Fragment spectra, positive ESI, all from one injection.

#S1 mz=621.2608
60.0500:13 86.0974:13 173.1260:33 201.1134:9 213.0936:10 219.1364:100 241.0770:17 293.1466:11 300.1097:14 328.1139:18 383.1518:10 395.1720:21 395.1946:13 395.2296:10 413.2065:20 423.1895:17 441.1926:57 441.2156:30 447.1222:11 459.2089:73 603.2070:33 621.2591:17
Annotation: Mass differences fit C6H10O5 to 459.2089. Fragments with one fitting formula: 86.0974 C5H12N+. No formula scored well. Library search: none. Retention 5.1 min.

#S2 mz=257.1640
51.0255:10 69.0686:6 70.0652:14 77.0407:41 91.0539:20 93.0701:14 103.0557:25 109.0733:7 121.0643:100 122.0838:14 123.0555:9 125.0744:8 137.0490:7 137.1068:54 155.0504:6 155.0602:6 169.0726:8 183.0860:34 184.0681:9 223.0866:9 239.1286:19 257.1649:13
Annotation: Fragments with one fitting formula: 93.0701 C7H9+, 91.0539 C7H7+, 70.0652 C4H8N+. Often a marker: 91.0539 (benzyl or tropylium); isomers are possible. No formula scored well. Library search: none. Retention 5.1 min.

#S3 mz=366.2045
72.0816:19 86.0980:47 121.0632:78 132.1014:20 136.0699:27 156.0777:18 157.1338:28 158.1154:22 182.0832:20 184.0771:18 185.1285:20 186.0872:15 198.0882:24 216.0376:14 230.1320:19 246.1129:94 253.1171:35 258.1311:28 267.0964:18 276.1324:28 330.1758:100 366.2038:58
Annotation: Tentative composition C18H28N3O5+. The call may need more than this one scan. Retention 5.1 min.
Peak formulas, by exact mass: 72.0816 = C4H10N+ | 121.0632 = C6H7N3+• | 132.1014 = C6H14NO2+ | 156.0777 = C6H10N3O2+ | 157.1338 = C8H17N2O+ | 182.0832 = C12H10N2+• | 184.0771 = C12H10NO+ | 185.1285 = C9H17N2O2+ | 186.0872 = C7H12N3O3+ | 198.0882 = C8H12N3O3+ | 246.1129 = C14H16NO3+ | 253.1171 = C12H17N2O4+ | 267.0964 = C12H15N2O5+ | 276.1324 = C14H18N3O3+ | 366.2038 = C18H28N3O5+ precursor
Possible structures for C18H27N3O5 [M+H]+ (probability): Leu-Ser-Phe, CC(C)CC(N)C(=O)NC(CO)C(=O)NC(Cc1ccccc1)C(=O)O, p=0.17 | Ile-Ser-Phe, CCC(C)C(N)C(=O)NC(CO)C(=O)NC(Cc1ccccc1)C(=O)O, p=0.06 | other, p=0.77

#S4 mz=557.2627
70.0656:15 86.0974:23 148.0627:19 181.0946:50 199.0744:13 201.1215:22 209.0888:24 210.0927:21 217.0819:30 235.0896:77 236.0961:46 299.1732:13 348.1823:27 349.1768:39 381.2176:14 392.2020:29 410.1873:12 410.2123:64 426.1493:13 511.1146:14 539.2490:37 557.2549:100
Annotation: Likely formula C24H37N5O10 ([M+H]+, ion C24H38N5O10+). Class: Polypeptides. The selected precursor is its M+1 isotope peak. Retention 5.2 min.

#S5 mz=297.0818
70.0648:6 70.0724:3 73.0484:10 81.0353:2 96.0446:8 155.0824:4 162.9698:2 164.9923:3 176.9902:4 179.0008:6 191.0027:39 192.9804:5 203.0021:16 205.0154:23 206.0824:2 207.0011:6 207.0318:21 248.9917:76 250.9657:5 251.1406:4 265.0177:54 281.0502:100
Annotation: Likely siloxane background ion. Retention 5.2 min.

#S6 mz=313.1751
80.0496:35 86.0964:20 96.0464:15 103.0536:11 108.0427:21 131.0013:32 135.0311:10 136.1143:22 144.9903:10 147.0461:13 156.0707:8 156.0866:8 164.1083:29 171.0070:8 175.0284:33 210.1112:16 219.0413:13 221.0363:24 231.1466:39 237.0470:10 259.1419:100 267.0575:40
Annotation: Fragments with one fitting formula: 164.1083 C10H14NO+, 86.0964 C5H12N+, 80.0496 C5H6N+. Often a marker: 86.0964 (leucine or isoleucine immonium); isomers are possible. No formula scored well. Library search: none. Retention 5.2 min.

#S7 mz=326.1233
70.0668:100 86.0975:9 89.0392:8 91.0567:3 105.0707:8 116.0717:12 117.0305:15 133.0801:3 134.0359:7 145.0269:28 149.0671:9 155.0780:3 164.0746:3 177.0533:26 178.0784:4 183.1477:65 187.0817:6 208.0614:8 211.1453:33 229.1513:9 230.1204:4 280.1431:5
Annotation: Fragments with one fitting formula: 116.0717 C5H10NO2+, 105.0707 C8H9+, 89.0392 C7H5+, 86.0975 C5H12N+. No formula scored well. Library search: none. Retention 5.2 min.

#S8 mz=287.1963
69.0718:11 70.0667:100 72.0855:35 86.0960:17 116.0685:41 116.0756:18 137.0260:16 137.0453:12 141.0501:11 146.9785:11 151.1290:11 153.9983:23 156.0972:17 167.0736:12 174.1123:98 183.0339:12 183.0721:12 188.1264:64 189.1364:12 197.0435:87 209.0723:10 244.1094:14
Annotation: Likely formula C14H26N2O4 ([M+H]+, ion C14H27N2O4+). Some main peaks are unassigned, so the spectrum may be mixed. Retention 5.2 min.

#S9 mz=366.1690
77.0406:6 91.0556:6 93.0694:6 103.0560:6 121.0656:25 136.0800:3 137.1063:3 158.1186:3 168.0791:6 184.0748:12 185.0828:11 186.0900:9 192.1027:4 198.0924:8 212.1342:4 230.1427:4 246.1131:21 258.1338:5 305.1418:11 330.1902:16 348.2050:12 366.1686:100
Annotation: Fragments with one fitting formula: 158.1186 C8H16NO2+, 121.0656 C8H9O+, 93.0694 C7H9+. No formula scored well. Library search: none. Retention 5.2 min.

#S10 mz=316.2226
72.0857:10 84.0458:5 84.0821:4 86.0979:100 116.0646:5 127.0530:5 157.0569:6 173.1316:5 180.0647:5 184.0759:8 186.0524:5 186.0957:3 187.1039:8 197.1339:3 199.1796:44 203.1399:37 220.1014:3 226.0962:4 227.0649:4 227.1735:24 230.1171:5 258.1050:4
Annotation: Tentative composition C15H30N3O4+. The call may need more than this one scan. Retention 5.2 min.

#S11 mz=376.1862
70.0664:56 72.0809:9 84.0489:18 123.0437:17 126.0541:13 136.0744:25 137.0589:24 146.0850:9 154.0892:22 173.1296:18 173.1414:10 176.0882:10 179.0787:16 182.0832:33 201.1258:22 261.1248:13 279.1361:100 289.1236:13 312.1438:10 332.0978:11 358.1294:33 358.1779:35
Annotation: Tentative composition C19H26N3O5+. Retention 5.2 min.
Peak formulas, by exact mass: 70.0664 = C4H8N+ | 72.0809 = C4H10N+ | 123.0437 = C7H7O2+ | 126.0541 = C6H8NO2+ | 137.0589 = C8H9O2+ | 173.1296 = C8H17N2O2+ | 182.0832 = C12H10N2+• | 201.1258 = C12H15N3+• | 261.1248 = C14H17N2O3+ | 358.1779 = C19H24N3O4+
Possible structures for C19H25N3O5 [M+H]+ (probability): Pro-Pro-Tyr, O=C(O)C(Cc1ccc(O)cc1)NC(=O)C1CCCN1C(=O)C1CCCN1, p=0.20 | other, p=0.80

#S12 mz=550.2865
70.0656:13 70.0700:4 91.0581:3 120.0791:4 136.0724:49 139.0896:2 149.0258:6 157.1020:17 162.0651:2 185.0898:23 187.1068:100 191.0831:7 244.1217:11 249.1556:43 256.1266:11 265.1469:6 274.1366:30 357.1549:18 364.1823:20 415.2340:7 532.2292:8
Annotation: Fragments with one fitting formula: 157.1020 C12H13+, 70.0656 C4H8N+. No formula scored well. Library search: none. Retention 5.2 min.

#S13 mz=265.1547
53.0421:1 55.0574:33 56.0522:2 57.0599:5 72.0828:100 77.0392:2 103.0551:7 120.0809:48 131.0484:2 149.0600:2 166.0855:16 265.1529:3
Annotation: Tentative composition C14H21N2O3+. Another ion of the same compound would help confirm this. Some main peaks are unassigned, so the spectrum may be mixed. Retention 5.2 min.

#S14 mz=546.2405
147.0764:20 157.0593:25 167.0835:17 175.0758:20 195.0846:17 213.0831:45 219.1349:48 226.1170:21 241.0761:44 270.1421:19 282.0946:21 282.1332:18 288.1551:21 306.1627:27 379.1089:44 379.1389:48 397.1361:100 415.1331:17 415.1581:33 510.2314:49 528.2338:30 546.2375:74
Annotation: No formula scored well. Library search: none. Retention 5.2 min.

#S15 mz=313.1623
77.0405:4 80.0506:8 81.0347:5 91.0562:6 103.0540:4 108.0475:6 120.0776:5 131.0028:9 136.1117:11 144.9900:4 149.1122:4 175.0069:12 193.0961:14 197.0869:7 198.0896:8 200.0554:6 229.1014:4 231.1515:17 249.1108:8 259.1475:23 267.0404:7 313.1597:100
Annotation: Fragments with one fitting formula: 136.1117 C9H14N+, 103.0540 C8H7+, 81.0347 C5H5O+, 80.0506 C5H6N+. No formula scored well. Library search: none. Retention 5.3 min.

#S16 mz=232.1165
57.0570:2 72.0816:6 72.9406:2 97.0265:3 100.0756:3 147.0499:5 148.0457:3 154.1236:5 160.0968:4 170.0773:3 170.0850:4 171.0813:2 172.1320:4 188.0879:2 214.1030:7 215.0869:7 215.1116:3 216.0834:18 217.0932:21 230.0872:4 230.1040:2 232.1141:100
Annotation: The ion is C13H15N2O2+. The selected precursor is its M+1 isotope peak. Retention 5.3 min.

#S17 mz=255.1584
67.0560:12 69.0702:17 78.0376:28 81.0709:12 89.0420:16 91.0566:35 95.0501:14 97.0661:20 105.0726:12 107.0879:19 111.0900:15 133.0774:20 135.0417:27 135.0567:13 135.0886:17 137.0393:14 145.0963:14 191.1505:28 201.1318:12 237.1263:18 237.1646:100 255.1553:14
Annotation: Fragments with one fitting formula: 95.0501 C6H7O+, 81.0709 C6H9+, 69.0702 C5H9+. No formula scored well. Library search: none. Retention 5.3 min.

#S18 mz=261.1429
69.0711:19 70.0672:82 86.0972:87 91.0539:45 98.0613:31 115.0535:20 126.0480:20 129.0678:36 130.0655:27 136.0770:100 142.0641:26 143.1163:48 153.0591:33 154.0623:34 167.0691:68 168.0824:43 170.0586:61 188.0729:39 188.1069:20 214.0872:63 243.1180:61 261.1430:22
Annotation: Fragments with one fitting formula: 130.0655 C9H8N+, 91.0539 C7H7+, 86.0972 C5H12N+, 69.0711 C5H9+. Often a marker: 130.0655 (indole methylene), 91.0539 (benzyl or tropylium), 86.0972 (leucine or isoleucine immonium); isomers are possible. No formula scored well. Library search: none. Retention 5.3 min.

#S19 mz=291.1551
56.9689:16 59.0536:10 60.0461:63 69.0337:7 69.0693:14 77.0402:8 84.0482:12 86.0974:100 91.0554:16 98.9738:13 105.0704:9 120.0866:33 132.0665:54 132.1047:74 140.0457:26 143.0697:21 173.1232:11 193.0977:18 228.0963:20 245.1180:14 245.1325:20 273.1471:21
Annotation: Fragments with one fitting formula: 105.0704 C8H9+, 91.0554 C7H7+, 86.0974 C5H12N+, 69.0693 C5H9+. Often a marker: 91.0554 (benzyl or tropylium), 86.0974 (leucine or isoleucine immonium); isomers are possible. No formula scored well. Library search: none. Retention 5.3 min.

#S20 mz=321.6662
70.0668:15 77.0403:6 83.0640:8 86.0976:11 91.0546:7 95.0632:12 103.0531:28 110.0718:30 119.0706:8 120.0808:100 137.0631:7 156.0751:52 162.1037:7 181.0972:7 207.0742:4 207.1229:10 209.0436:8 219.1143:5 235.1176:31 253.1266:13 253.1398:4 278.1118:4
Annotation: Fragments with one fitting formula: 120.0808 C8H10N+, 119.0706 C5H11O3+, 91.0546 C7H7+, 86.0976 C5H12N+. Often a marker: 120.0808 (phenylalanine immonium); isomers are possible. No formula scored well. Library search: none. Retention 5.3 min.

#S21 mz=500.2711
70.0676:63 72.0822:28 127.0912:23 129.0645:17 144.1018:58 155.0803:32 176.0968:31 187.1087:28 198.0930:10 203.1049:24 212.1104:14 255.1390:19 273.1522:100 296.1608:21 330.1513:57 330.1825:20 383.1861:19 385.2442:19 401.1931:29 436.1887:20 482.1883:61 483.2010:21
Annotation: Tentative composition C22H38N5O8+. The call may need more than this one scan. Retention 5.3 min.
Peak formulas, by exact mass: 144.1018 = C7H14NO2+ | 187.1087 = C8H15N2O3+ | 203.1049 = C11H13N3O+• | 255.1390 = C17H19O2+ | 273.1522 = C20H19N+• | 296.1608 = C14H22N3O4+ | 330.1513 = C13H22N4O6+• | 383.1861 = C21H25N3O4+• | 385.2442 = C18H33N4O5+ | 401.1931 = C18H29N2O8+

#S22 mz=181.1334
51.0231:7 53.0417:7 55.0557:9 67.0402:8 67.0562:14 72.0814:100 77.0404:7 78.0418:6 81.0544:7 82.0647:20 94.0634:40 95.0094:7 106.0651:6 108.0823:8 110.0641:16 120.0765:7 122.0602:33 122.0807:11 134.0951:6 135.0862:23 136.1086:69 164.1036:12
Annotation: Tentative composition C10H17N2O+. The call may need more than this one scan. Some main peaks are unassigned, so the spectrum may be mixed. Retention 5.3 min.

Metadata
Source given for the study: vinegar
Instrument: Agilent 5977B,  TripleTOF5600
This injection: material: commercial vinegar
Dataset: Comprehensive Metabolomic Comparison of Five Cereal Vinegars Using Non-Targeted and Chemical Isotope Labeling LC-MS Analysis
Tags: GC-MS, LC-MS
Repository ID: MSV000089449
